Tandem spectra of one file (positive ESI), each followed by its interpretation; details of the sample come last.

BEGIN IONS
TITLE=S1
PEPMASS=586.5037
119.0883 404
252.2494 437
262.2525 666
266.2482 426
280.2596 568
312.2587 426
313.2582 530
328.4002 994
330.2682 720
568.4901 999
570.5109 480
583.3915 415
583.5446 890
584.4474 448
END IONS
Best ion formula, uncertain: C34H68NO6+. Much of the strong signal is not assigned to this ion. Observed at 8.0 min.

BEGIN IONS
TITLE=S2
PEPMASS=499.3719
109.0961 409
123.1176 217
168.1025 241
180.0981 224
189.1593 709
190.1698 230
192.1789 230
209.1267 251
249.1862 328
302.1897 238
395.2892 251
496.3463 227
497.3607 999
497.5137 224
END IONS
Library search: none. No confident formula. Low-mass fragments fit 168.1025 C9H14NO2+, 123.1176 C9H15+. Observed at 7.7 min.

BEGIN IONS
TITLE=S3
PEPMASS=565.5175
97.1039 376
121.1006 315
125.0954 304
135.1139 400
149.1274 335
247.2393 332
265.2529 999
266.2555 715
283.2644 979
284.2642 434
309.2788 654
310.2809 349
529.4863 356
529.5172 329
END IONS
Best ion formula, uncertain: C36H69O4+. Another ion of the same compound would help confirm this. Much of the strong signal is not assigned to this ion. Observed at 7.9 min.

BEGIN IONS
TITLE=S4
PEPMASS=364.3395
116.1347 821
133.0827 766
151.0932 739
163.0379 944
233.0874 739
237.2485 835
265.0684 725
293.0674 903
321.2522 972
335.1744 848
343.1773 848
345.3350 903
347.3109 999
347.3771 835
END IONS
Best ion formula, uncertain: C20H46NO4+. This scan alone may not settle the call. Much of the strong signal is not assigned to this ion. Observed at 7.6 min.

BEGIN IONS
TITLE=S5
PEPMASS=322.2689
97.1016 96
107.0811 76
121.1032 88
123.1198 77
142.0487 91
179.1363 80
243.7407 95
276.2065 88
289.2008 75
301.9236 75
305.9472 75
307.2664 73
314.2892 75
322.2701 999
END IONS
Composition C18H37NNaO2+; not identified further. Another ion of the same compound would help confirm this. Observed at 6.9 min.

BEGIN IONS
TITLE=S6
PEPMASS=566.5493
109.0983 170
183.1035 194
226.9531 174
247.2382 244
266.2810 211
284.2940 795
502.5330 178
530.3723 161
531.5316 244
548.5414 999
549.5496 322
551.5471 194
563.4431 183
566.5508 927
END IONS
Probably Cer 36:1;O2, C36H71NO3, as [M+H]+. Observed at 9.0 min.

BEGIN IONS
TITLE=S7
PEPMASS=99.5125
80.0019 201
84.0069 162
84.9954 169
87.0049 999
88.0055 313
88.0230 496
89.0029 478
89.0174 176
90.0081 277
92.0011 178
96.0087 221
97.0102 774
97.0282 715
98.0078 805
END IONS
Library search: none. No confident formula. Observed at 10.0 min.

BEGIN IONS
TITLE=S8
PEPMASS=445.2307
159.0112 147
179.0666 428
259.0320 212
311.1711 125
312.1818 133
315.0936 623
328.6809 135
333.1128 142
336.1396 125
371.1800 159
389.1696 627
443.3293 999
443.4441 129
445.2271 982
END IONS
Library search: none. No confident formula. Neutral losses: C4H8 to 389.1696. Observed at 6.9 min.

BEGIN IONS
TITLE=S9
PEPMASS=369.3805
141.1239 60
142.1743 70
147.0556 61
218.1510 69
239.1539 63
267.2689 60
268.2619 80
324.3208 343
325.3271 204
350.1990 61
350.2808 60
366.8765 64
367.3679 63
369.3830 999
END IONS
Composition C23H49N2O+; not identified further. This scan alone may not settle the call. Observed at 6.5 min.

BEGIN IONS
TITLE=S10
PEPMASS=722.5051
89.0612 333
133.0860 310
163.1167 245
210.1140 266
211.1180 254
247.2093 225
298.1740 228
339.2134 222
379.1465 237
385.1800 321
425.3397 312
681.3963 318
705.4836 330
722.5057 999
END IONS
Best ion formula, uncertain: C37H72NO12+. Observed at 6.6 min.

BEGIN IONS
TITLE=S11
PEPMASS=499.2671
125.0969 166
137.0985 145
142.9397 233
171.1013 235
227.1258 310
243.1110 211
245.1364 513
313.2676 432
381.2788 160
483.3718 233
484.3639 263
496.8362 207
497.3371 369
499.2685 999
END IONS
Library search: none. No confident formula. Low-mass fragments fit 125.0969 C8H13O+. Observed at 7.9 min.

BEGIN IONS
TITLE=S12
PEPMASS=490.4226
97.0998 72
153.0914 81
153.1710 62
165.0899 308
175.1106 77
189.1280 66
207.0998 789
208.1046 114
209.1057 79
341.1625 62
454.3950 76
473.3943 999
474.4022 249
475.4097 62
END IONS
[M+NH4]+ of C31H52O3; probably alpha-TOCHOPHERYL ACETATE, CC(=O)Oc1c(C)c(C)c2c(c1C)CCC(C)(CCCC(C)CCCC(C)CCCC(C)C)O2 or a near isomer. Likely class: Prenol lipids. (p = 0.74). Observed at 8.8 min.
Fragment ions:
m/z 474.4022 C31H54O3+•
m/z 473.3943 C31H53O3+ (NH3 lost)
m/z 207.0998 C12H15O3+
m/z 189.1280 C13H17O+
m/z 175.1106 C12H15O+
m/z 165.0899 C10H13O2+
m/z 153.0914 C9H13O2+
m/z 97.0998 C7H13+
Ranked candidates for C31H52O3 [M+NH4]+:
alpha-TOCHOPHERYL ACETATE, CC(=O)Oc1c(C)c(C)c2c(c1C)CCC(C)(CCCC(C)CCCC(C)CCCC(C)C)O2, p=0.74
none of these, p=0.26

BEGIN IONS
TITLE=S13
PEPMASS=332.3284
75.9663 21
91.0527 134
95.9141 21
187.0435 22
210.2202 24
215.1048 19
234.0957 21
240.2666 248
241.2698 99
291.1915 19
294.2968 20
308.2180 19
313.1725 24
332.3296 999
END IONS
[M]+ of C23H42N; a weak lead is Benzyl-dimethyl-tetradecylammonium, CCCCCCCCCCCCCC[N+](C)(C)Cc1ccccc1 or something close to it. Likely class: Benzene and substituted derivatives. (p = 0.56). Observed at 6.3 min.
Fragment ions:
m/z 332.3296 precursor
m/z 240.2666 C16H34N+ (C7H8 lost)
m/z 210.2202 C14H28N+
Ranked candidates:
Benzyl-dimethyl-tetradecylammonium, CCCCCCCCCCCCCC[N+](C)(C)Cc1ccccc1 as [M]+, p=0.56
Piptamine(antibiotic), CCCCCCCCCCCCCCCN(C)Cc1ccccc1 as [M+H]+, p=0.04
none of these, p=0.40

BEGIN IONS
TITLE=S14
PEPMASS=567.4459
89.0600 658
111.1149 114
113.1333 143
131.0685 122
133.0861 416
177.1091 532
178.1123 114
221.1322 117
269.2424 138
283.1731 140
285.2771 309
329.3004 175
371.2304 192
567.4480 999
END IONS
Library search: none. No confident formula. Low-mass fragments fit 133.0861 C6H13O3+, 113.1333 C8H17+, 89.0600 C4H9O2+. Possible markers: 133.0861 (polyethylene glycol unit), 89.0600 (polyethylene glycol unit). Observed at 7.4 min.

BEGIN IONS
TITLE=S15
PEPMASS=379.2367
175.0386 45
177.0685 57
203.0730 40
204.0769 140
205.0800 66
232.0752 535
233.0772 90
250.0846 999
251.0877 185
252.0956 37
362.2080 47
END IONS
[M+NH4]+ of C24H27NO2; best candidate, uncertain: Octocrylene, CCCCC(CC)COC(=O)C(C#N)=C(c1ccccc1)c1ccccc1. This scan alone may not settle the call. (p = 0.58). Observed at 7.5 min.
Fragment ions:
m/z 362.2080 C24H28NO2+ (NH3 lost)
m/z 250.0846 C16H12NO2+
m/z 177.0685 C14H9+
Ranked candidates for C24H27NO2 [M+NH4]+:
Octocrylene, CCCCC(CC)COC(=O)C(C#N)=C(c1ccccc1)c1ccccc1, p=0.58
none of these, p=0.42

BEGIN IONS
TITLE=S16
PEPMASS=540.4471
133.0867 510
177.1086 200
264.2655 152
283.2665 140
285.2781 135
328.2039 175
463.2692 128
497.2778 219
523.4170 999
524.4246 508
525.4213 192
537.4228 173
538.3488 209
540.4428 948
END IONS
Best ion formula, uncertain: C28H62NO8+. This scan alone may not settle the call. Observed at 7.5 min.

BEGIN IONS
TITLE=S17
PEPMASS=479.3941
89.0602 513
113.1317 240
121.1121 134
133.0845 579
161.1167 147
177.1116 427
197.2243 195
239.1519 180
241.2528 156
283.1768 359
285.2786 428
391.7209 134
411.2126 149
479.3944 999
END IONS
C26H55O7+; most likely C26H54O7 as [M+H]+. No structure assigned. Observed at 7.5 min.

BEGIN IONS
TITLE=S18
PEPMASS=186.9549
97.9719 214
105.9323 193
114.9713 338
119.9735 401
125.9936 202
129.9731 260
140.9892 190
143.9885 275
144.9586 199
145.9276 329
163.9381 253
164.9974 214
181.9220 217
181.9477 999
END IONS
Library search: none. No confident formula. Observed at 10.0 min.

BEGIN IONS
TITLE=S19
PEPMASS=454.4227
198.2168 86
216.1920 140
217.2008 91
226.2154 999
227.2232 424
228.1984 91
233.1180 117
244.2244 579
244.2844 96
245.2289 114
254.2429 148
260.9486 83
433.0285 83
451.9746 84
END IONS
Best ion formula, uncertain: C28H56NO3+. Likely class: Fatty Acyls. (p = 0.86). Observed at 9.3 min.
Fragment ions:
m/z 226.2154 C14H28NO+

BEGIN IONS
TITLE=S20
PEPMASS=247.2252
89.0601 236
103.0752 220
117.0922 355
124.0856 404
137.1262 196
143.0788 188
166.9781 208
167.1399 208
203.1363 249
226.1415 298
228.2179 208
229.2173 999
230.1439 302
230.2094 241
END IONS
Best ion formula, uncertain: C14H31O3+. Another ion of the same compound would help confirm this. Much of the strong signal is not assigned to this ion. Observed at 7.2 min.

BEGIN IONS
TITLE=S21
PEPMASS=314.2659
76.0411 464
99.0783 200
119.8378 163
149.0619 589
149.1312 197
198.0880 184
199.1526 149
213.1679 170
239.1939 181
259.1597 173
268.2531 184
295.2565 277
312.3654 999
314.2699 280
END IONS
Best ion formula, uncertain: C18H36NO3+. This scan alone may not settle the call. Much of the strong signal is not assigned to this ion. Observed at 7.0 min.

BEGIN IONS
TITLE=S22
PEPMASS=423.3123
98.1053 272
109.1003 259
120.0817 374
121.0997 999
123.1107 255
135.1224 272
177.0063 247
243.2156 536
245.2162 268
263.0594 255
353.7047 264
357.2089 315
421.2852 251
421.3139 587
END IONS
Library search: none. No confident formula. Low-mass fragments fit 109.1003 C8H13+. Observed at 8.4 min.

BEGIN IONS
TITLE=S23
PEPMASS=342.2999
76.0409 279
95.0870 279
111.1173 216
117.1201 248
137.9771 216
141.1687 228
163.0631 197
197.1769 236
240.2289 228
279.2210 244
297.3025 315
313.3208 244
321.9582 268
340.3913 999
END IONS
Best ion formula, uncertain: C20H40NO3+. Much of the strong signal is not assigned to this ion. Observed at 7.6 min.

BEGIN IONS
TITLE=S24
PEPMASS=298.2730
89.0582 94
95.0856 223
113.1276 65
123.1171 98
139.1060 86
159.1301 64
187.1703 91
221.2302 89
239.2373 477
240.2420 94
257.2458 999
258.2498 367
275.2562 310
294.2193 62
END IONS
Best ion formula, uncertain: C18H36NO2+. This scan alone may not settle the call. (p = 0.86). Observed at 7.8 min.
Fragment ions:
m/z 257.2458 C16H33O2+ (C2H3N lost)
m/z 239.2373 C16H31O+ (C2H5NO lost)
m/z 123.1171 C9H15+
m/z 95.0856 C7H11+

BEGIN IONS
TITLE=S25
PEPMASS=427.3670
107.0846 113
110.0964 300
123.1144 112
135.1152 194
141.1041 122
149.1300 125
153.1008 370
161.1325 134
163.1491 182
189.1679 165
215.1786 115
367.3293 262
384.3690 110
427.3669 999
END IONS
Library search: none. No confident formula. Low-mass fragments fit 161.1325 C12H17+, 110.0964 C7H12N+, 107.0846 C8H11+. Observed at 7.9 min.

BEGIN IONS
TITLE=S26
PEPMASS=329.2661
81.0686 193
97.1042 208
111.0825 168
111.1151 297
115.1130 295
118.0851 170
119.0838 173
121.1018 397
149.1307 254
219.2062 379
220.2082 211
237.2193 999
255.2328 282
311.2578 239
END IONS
Tentatively the lipid MG 16:1 (C19H36O4, [M+H]+). Much of the strong signal is not assigned to this ion. Observed at 6.9 min.

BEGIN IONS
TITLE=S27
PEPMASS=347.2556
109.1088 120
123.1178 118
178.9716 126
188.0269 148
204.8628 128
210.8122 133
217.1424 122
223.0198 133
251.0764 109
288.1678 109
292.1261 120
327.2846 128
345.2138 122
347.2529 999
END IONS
Best ion formula, uncertain: C20H36NaO3+. Another ion of the same compound would help confirm this. Observed at 7.7 min.

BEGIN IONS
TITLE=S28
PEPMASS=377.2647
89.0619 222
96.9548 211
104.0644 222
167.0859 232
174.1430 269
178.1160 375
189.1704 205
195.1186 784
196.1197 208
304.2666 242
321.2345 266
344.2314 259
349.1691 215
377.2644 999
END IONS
Best ion formula, uncertain: C21H38NaO4+. Another ion of the same compound would help confirm this. Much of the strong signal is not assigned to this ion. Observed at 7.1 min.

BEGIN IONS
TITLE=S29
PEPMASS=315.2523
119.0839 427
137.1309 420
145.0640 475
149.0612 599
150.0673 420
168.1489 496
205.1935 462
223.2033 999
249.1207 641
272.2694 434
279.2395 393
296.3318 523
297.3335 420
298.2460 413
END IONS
Best ion formula, uncertain: C18H35O4+. Another ion of the same compound would help confirm this. Much of the strong signal is not assigned to this ion. Observed at 6.5 min.

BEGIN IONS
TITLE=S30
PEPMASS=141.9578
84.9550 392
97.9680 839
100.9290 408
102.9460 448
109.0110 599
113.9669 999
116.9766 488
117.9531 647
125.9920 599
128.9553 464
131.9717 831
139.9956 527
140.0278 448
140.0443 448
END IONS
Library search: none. No confident formula. Neutral losses: CO2 to 97.9680. Observed at 10.0 min.

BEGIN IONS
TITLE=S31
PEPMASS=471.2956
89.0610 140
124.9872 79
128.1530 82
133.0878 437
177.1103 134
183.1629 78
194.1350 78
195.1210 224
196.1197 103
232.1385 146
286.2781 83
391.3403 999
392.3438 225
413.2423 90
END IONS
Best ion formula, uncertain: C22H47O8S+. This scan alone may not settle the call. (p = 0.54). Observed at 7.0 min.
Fragment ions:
m/z 391.3403 C22H47O5+ (SO3 lost)
Ranked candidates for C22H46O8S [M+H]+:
CCCCCCCCCCCCCCOCCOCCOCCOCCOS(=O)(=O)O, p=0.30
none of these, p=0.70

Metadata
Species: Homo sapiens
Instrument: maXis
Method: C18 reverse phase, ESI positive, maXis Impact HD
Extract: ethanol-water (1:1)
Clinical group: healthy
Material: skin swab, index finger
Dataset: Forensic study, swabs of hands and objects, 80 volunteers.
